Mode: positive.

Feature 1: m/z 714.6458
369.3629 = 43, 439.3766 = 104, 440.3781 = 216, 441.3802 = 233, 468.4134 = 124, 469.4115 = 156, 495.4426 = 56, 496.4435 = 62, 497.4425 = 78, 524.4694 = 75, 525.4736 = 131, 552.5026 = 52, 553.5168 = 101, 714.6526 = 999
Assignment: Ion formula probably C43H86NO6+. What was isolated is the M+2 isotope of that ion. Confidence 0.70. tR 573 s.

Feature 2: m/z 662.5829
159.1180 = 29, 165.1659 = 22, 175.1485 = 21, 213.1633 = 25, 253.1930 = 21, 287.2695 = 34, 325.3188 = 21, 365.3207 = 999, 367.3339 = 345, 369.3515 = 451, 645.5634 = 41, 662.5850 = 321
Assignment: A weak lead: CE 18:4, C45H72O2, [M+NH4]+. Confidence 0.66. tR 625 s.
Annotated peaks: 365.3207 = C27H41+; 367.3339 = C27H43+; 369.3515 = C27H45+; 645.5634 = C45H73O2+ (loss of NH3); 662.5850 = C45H76NO2+ (precursor)

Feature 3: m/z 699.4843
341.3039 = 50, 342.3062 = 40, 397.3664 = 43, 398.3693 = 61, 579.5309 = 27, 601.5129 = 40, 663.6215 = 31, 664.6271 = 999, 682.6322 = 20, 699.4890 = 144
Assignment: Ion formula probably C37H73NaO8P+. This scan alone may not settle the call. Some main peaks are unassigned, so the spectrum may be mixed. tR 583 s.

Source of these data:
Organism: Homo sapiens
Sample: material: fasted plasma; method: positive mode QTOF; clinical group: healthy control
Dataset: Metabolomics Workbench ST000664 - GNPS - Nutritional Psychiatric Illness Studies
Tags: Metabolomics Workbench, ST000664, MS analysis
Repository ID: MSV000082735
